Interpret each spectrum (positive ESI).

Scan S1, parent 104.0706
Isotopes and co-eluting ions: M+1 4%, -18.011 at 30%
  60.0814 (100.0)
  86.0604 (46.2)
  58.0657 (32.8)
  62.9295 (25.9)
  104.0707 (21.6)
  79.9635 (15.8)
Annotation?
The ion is C4H10NO2+. Confidence 0.97. It comes off at 173 s. Collision energy 35.
Fragment ions: 104.0707: C4H10NO2+ precursor; 86.0604: C4H8NO+; 60.0814: C3H10N+; 58.0657: C3H8N+
Structure candidates, most likely first: gamma-Butyrolactone, O=C1CCCO1 as [M+NH4]+ 0.30; 4-(aminomethyl)oxetan-2-ol, NCC1CC(O)O1 as [M+H]+ 0.07; 3-methyloxetan-2-one, CC1COC1=O as [M+NH4]+ 0.06; propylcarbamic acid, CCCNC(=O)O as [M+H]+ 0.04; not listed 0.53

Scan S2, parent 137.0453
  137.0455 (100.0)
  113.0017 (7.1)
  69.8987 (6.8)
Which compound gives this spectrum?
The ion is C5H5N4O+. This scan alone may not settle the call. It comes off at 183 s. Collision energy 35.

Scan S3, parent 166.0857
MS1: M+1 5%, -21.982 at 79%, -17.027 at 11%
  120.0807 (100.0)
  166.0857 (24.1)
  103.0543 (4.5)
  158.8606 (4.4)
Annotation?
Likely formula C9H11NO2 ([M+H]+, ion C9H12NO2+). Confidence 0.77. It comes off at 183 s. Collision energy 35.
Fragment ions: 166.0857: C9H12NO2+ precursor; 120.0807: C8H10N+; 103.0543: C8H7+
Structure candidates for C9H11NO2 [M+H]+, most likely first: Phenylalanine, NC(Cc1ccccc1)C(=O)O 0.32; not listed 0.68

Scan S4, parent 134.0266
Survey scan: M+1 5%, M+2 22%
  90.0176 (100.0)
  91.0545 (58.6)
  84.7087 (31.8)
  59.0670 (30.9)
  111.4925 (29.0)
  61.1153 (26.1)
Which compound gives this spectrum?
Ion formula probably C4H8NO2S+. Much of the strong signal is not assigned to this ion. It comes off at 189 s. Collision energy 35.

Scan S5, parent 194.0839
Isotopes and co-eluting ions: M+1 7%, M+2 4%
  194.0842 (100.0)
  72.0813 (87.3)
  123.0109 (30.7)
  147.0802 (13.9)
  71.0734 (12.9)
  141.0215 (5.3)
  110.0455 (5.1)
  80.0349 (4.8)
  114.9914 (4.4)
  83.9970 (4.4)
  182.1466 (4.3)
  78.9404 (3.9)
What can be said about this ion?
Ion formula probably C7H16NO3S+. Confidence 0.77. It comes off at 190 s. Collision energy 35.
Fragment ions: 194.0842: C7H16NO3S+ precursor; 123.0109: C3H7O3S+; 80.0349: CH6NO3+; 72.0813: C4H10N+

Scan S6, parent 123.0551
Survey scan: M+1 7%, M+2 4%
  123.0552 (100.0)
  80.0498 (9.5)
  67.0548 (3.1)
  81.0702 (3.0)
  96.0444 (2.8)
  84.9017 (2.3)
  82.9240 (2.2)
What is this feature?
Tentatively Nicotinamide, NC(=O)c1cccnc1 or a related isomer (C6H6N2O, [M+H]+). Likely class: Pyridines and derivatives. Confidence 0.59. It comes off at 193 s. Collision energy 35.
Fragment ions: 123.0552: C6H7N2O+ precursor; 96.0444: C5H6NO+; 80.0498: C5H6N+; 67.0548: C5H7+
Structure candidates for C6H6N2O [M+H]+, most likely first: Nicotinamide, NC(=O)c1cccnc1 0.43; Isonicotinamide, NC(=O)c1ccncc1 0.05; not listed 0.52

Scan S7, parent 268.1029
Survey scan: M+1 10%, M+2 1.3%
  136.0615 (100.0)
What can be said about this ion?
[M+H]+ of C10H13N5O4; probably Adenosine, Nc1ncnc2c1ncn2C1OC(CO)C(O)C1O or a near isomer. This scan alone may not settle the call. Confidence 0.71. It comes off at 193 s. Collision energy 35.
Fragment ions: 136.0615: C5H6N5+
Structure candidates for C10H13N5O4 [M+H]+, most likely first: Adenosine, Nc1ncnc2c1ncn2C1OC(CO)C(O)C1O 0.44; not listed 0.56

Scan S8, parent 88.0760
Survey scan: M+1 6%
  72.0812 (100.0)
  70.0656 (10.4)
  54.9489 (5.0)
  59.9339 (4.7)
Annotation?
Likely formula C4H9NO ([M+H]+, ion C4H10NO+). It comes off at 193 s. Collision energy 35.

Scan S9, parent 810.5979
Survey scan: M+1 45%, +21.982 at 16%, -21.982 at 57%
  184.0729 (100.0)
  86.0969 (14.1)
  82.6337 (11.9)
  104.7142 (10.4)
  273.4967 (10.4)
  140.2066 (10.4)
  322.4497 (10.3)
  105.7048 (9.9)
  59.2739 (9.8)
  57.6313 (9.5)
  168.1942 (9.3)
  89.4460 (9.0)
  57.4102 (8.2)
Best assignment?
Likely formula C46H84NO8P ([M+H]+, ion C46H85NO8P+). Likely class: Glycerophospholipids. Confidence 0.90. It comes off at 196 s. Collision energy 35.
Fragment ions: 184.0729: C5H15NO4P+; 86.0969: C5H12N+

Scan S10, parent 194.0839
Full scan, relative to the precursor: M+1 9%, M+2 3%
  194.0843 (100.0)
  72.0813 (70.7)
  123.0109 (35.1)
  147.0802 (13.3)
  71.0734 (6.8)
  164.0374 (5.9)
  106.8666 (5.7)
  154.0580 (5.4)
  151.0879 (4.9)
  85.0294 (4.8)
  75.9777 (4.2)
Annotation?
Ion formula probably C7H16NO3S+. Confidence 0.77. It comes off at 213 s. Collision energy 35.
Fragment ions: 194.0843: C7H16NO3S+ precursor; 164.0374: C5H10NO3S+; 123.0109: C3H7O3S+; 72.0813: C4H10N+

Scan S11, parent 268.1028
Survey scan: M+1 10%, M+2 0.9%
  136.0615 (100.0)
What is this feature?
[M+H]+ of C10H13N5O4; probably Adenosine, Nc1ncnc2c1ncn2C1OC(CO)C(O)C1O or a near isomer. This scan alone may not settle the call. Confidence 0.71. It comes off at 216 s. Collision energy 35.
Fragment ions: 136.0615: C5H6N5+
Structure candidates for C10H13N5O4 [M+H]+, most likely first: Adenosine, Nc1ncnc2c1ncn2C1OC(CO)C(O)C1O 0.44; not listed 0.56

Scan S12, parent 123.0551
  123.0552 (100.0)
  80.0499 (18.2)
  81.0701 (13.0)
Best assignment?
Likely formula C6H6N2O ([M+H]+, ion C6H7N2O+). This scan alone may not settle the call. Confidence 0.72. It comes off at 216 s. Collision energy 35.
Fragment ions: 123.0552: C6H7N2O+ precursor; 80.0499: C5H6N+
Structure candidates for C6H6N2O [M+H]+, most likely first: Nicotinamide, NC(=O)c1cccnc1 0.40; Isonicotinamide, NC(=O)c1ccncc1 0.15; 4H-pyrrolo[1,2-e][1,2,5]oxadiazine, C1=NOc2cccn2C1 0.15; not listed 0.30

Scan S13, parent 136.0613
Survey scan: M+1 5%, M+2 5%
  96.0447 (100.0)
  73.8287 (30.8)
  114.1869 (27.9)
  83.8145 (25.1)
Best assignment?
Ion formula probably C5H6N5+. This scan alone may not settle the call. Much of the strong signal is not assigned to this ion. It comes off at 219 s. Collision energy 35.

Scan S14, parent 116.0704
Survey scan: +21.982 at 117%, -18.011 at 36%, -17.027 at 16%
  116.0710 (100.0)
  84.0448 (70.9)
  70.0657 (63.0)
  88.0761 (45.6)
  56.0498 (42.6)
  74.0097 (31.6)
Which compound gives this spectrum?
Likely formula C5H9NO2 ([M+H]+, ion C5H10NO2+). Confidence 0.89. It comes off at 223 s. Collision energy 35.
Fragment ions: 116.0710: C5H10NO2+ precursor; 88.0761: C4H10NO+; 84.0448: C4H6NO+; 70.0657: C4H8N+; 56.0498: C3H6N+
Structure candidates for C5H9NO2 [M+H]+, most likely first: 2-methoxy-3,4-dihydro-2H-pyrrol-5-ol, COC1CCC(O)=N1 0.22; N-(2-methoxycyclopropyl)formamide, COC1CC1NC=O 0.03; not listed 0.75

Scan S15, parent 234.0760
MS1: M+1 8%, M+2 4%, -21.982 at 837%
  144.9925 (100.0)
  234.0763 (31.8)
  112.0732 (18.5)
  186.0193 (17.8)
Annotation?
Tentatively C[N+](C)(CCO)CCCS(=O)(=O)[O-] (C7H17NO4S, [M+Na]+). Likely class: Organic sulfonic acids and derivatives. Confidence 0.53. It comes off at 226 s. Collision energy 35.
Fragment ions: 234.0763: C7H17NNaO4S+ precursor; 144.9925: C3H6NaO3S+; 112.0732: C4H11NNaO+
Structure candidates for C7H17NO4S [M+Na]+, most likely first: C[N+](C)(CCO)CCCS(=O)(=O)[O-] 0.53; not listed 0.47

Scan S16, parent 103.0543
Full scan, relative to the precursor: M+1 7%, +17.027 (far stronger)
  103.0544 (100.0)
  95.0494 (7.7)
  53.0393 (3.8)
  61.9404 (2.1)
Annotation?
The ion is C8H7+. This scan alone may not settle the call. It comes off at 232 s. Collision energy 35.

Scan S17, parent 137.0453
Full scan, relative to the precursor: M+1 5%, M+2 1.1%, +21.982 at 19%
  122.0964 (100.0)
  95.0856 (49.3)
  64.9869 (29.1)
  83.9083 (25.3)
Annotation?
Ion formula probably C5H5N4O+. Much of the strong signal is not assigned to this ion. It comes off at 236 s. Collision energy 35.

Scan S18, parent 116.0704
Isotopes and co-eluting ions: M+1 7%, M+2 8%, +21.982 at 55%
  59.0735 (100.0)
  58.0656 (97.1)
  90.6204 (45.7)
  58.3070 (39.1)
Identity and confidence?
The ion is C5H10NO2+. This scan alone may not settle the call. Confidence 0.98. It comes off at 239 s. Collision energy 35.
Fragment ions: 58.0656: C3H8N+
Structure candidates for C5H10NO2 [M]+, most likely first: C[N+](C)(C)C(=O)C=O (in silico) 0.08; C[N+](C)(C)C1OC1=O (in silico) 0.03; not listed 0.89

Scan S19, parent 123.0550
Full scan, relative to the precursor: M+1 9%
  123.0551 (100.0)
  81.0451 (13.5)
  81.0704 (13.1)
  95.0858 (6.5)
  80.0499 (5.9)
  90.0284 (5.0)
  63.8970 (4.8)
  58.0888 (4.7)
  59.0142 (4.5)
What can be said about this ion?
Likely formula C6H6N2O ([M+H]+, ion C6H7N2O+). It comes off at 239 s. Collision energy 35.

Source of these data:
Sample origin: Mus musculus
Acquired on: Thermo Q Exactive Orbitrap
Study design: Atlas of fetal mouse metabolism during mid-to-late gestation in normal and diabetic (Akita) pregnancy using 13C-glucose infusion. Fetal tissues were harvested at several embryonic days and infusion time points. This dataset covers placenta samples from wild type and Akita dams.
Material: placenta
Method: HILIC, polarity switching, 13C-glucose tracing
Genotype: Akita (diabetic dam)
Sample: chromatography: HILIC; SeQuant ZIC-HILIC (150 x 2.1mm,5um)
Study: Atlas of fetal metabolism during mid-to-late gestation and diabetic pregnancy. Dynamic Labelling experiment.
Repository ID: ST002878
